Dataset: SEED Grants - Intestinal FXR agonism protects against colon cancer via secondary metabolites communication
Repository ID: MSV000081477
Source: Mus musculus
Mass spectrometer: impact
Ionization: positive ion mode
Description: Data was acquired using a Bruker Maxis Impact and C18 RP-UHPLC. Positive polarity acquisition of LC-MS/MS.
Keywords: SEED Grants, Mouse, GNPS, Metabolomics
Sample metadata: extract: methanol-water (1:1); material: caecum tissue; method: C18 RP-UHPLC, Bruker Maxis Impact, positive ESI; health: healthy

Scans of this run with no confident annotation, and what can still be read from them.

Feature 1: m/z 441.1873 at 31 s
# Tall (> 25 %)
120.0817 [C8H10N+] 138.0556 [C7H8NO2+] 144.0640 166.0880 186.0744 276.1068 [C11H18NO7+]
# Medium (5–25 %)
84.0835 107.0491 [C7H7O+] 112.0558 114.0909 [C6H12NO+] 116.0723 126.0545 [C6H8NO2+] 130.0464 131.0529 136.0755 [C8H10NO+] 139.0593 143.0835 147.0747 149.0621 161.0655 168.0646 [C8H10NO3+] 173.0615 187.0826 196.0597 [C9H10NO4+] 198.0799 224.9155 228.0569 237.0868 [C11H13N2O4+] 239.1036 [C11H15N2O4+] 248.0552 [C12H10NO5+] 248.0934 274.0569 [C10H12NO8+] 275.0797 277.1036 [C10H17N2O7+] 350.1388 387.1201
Assignment: Likely formula C20H28N2O9 ([M+H]+, ion C20H29N2O9+). This scan alone may not settle the call. Estimated probability 0.84.

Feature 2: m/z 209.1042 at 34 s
# Tall (> 25 %)
137.0461 [C5H5N4O+ loss of C4H8O]
# Medium (5–25 %)
91.0568 106.0592 107.0746 110.0361 111.0398 114.9556 115.0541 119.0364 [C7H5NO+•] 119.0551 124.0354 133.0878 135.1088 137.1046 137.1192 138.0490 148.0811 148.1140 149.1069 150.0919 151.0819 180.0396 190.9531 191.1067
# Short (≤ 5 %)
104.0513 108.0787 111.0610 121.0384 126.0796 134.0583 135.0820 139.0913 143.0766 144.0822 166.0835 172.9423
Assignment: Likely formula C9H12N4O2 ([M+H]+, ion C9H13N4O2+). Class: Imidazopyrimidines. This scan alone may not settle the call. Estimated probability 0.86.

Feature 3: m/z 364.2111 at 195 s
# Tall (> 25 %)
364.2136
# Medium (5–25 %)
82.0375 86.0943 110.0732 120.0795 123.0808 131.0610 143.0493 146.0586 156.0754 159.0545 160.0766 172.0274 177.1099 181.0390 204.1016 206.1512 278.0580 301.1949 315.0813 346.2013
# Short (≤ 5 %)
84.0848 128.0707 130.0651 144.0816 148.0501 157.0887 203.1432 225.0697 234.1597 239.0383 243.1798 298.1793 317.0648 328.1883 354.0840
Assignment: Ion formula probably C20H30NO5+.

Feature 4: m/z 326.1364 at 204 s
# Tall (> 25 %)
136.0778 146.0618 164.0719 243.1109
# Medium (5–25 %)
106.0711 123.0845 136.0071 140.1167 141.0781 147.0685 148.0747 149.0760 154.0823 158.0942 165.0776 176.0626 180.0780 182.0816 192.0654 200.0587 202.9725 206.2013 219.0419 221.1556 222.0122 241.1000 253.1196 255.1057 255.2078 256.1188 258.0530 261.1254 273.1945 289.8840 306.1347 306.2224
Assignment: Ion formula probably C17H21NNaO4+.

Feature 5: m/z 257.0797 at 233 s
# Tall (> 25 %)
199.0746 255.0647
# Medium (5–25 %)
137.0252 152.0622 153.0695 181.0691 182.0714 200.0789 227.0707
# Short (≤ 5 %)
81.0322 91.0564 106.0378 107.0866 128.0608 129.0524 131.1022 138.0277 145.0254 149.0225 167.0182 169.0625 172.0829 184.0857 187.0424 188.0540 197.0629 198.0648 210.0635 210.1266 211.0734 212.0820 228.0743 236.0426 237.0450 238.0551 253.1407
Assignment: Ion formula probably C15H13O4+. This scan alone may not settle the call.

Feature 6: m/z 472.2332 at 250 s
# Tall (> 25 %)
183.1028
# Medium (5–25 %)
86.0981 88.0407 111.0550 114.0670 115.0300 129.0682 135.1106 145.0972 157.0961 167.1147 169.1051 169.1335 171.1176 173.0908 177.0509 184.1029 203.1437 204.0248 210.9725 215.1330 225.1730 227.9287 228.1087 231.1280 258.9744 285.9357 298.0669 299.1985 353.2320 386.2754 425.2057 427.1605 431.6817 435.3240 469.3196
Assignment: Fragments with one fitting formula: 171.1176 C13H15+, 169.1335 C9H17N2O+, 145.0972 C6H13N2O2+, 111.0550 C5H7N2O+. No formula scored well. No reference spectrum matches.

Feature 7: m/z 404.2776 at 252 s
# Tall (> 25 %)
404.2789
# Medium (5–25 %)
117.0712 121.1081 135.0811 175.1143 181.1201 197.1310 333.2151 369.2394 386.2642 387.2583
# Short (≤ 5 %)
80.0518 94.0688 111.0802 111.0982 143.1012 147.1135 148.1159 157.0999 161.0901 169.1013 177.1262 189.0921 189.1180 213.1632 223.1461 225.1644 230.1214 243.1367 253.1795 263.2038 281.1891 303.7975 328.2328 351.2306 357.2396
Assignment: Ion formula probably C24H38NO4+. This scan alone may not settle the call.

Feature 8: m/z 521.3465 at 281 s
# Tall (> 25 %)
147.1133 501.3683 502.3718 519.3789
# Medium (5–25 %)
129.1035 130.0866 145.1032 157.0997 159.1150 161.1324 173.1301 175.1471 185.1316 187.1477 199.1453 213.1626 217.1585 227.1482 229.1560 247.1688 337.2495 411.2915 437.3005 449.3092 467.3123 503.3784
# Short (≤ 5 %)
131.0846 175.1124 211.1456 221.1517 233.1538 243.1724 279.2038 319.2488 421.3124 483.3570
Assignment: Fragments with one fitting formula: 161.1324 C12H17+, 130.0866 C6H12NO2+. No formula scored well. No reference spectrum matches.

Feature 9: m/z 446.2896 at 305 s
# Tall (> 25 %)
147.1164 [C11H15+] 325.2523 [C23H33O+] 353.2458 371.2569
# Medium (5–25 %)
119.0845 131.0864 [C10H11+] 133.0997 143.0876 145.1012 [C11H13+] 159.1168 [C12H15+] 161.1308 173.1310 175.1484 [C13H19+] 185.1309 197.1297 199.1457 211.1447 213.1635 [C16H21+] 227.1438 [C16H19O+] 229.1598 243.1382 [C16H19O2+] 259.1708 307.2422 [C23H31+] 308.2475 309.2557 326.2557 335.2367 355.2631 [C24H35O2+ loss of H6NNaO3] 372.2605 427.2474 446.2861 [C24H41NNaO5+ precursor]
# Short (≤ 5 %)
109.1003 [C8H13+] 243.1696 245.1497 255.1759 337.2441
Assignment: Ion formula probably C24H41NNaO5+. Another ion of the same compound would help confirm this. Estimated probability 0.55.

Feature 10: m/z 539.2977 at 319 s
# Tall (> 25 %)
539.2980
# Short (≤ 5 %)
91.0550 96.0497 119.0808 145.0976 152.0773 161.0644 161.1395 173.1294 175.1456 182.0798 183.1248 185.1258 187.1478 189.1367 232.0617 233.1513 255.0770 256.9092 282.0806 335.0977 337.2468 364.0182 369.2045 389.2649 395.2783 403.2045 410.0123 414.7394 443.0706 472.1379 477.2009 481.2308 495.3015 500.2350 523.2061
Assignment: Composition C30H44NaO7+; not identified further. Another ion of the same compound would help confirm this.

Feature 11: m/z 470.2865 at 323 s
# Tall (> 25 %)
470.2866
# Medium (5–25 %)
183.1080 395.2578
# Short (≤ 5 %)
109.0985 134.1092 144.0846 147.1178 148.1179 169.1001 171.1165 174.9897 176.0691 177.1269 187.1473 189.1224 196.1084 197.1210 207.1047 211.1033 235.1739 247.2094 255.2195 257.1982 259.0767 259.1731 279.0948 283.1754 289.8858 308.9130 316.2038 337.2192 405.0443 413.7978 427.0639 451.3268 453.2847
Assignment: Composition C26H41NNaO5+; not identified further. Another ion of the same compound would help confirm this.

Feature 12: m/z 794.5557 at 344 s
# Tall (> 25 %)
371.2578 [C24H35O3+] 372.2603 389.2682 [C24H37O4+]
# Medium (5–25 %)
325.2511 [C23H33O+] 326.2584 353.2446 390.2715 406.2954 [C24H40NO4+] 411.2506 437.1909
# Short (≤ 5 %)
185.1335 335.2365 363.3014 373.2659 391.2726 404.3268 407.2958 408.2344 409.1624 438.1932
Assignment: Likely formula C24H36O4 ([2M+NH4]+, ion C48H76NO8+). Another ion of the same compound would help confirm this. Estimated probability 0.76.

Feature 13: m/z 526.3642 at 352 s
# Tall (> 25 %)
95.0849 [C7H11+] 142.0260 [C2H9NO4P+] 149.1300 161.1307 175.1454 187.1473 [C14H19+] 283.2375 367.3359 [C27H43+]
# Medium (5–25 %)
96.9751 105.0713 109.1004 [C8H13+] 111.1182 121.1024 129.0757 133.1012 [C10H13+] 137.1322 [C10H17+] 145.0995 147.1171 [C11H15+] 159.1173 [C12H15+] 173.1337 191.1821 201.1603 203.1794 [C15H23+] 213.1606 214.1682 215.1796 [C16H23+] 217.1936 219.2066 231.2108 [C17H27+] 232.2135 255.2092 256.2204 257.2293 363.6532 368.3426 386.3501
Assignment: Likely formula C29H52NO5P ([M+H]+, ion C29H53NO5P+). This scan alone may not settle the call. Estimated probability 0.73.

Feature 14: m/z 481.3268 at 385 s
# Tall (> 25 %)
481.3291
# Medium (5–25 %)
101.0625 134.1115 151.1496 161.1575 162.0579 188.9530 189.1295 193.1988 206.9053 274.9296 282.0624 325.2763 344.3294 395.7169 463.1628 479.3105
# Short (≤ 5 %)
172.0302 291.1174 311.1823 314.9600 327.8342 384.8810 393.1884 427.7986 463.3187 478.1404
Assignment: Ion formula probably C29H46NaO4+. Another ion of the same compound would help confirm this.

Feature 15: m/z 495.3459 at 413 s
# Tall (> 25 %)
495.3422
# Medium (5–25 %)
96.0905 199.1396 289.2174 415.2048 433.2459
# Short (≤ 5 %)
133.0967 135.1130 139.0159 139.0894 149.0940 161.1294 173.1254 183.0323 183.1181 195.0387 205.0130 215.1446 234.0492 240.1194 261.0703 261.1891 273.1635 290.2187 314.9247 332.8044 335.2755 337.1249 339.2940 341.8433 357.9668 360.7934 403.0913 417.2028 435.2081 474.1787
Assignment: Ion formula probably C30H48NaO4+. This scan alone may not settle the call.

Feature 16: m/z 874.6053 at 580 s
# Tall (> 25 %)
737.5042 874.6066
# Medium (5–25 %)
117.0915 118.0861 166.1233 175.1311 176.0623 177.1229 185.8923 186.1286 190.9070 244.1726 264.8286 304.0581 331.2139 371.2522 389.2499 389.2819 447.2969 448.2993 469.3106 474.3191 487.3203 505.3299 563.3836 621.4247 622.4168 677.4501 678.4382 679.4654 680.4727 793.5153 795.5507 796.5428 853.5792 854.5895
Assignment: Fragments with one fitting formula: 166.1233 C10H16NO+, 118.0861 C5H12NO2+, 117.0915 C6H13O2+. No formula scored well. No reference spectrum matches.

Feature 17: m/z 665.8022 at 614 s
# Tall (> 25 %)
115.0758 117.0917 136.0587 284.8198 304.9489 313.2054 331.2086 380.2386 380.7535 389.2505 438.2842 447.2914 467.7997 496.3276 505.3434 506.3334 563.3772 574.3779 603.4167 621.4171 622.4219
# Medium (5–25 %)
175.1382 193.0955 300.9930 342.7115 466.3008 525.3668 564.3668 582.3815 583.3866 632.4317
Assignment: Fragments with one fitting formula: 117.0917 C6H13O2+, 115.0758 C6H11O2+. No formula scored well. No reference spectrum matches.

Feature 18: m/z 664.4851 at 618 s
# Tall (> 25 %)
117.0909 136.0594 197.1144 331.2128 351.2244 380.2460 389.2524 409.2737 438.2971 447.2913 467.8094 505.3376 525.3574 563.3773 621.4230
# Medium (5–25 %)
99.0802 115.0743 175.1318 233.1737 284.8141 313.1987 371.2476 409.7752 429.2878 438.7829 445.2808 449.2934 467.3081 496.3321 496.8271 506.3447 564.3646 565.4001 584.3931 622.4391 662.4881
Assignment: Neutral losses: C3H6 to 622.4391. Fragments with one fitting formula: 117.0909 C6H13O2+. No formula scored well. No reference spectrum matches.
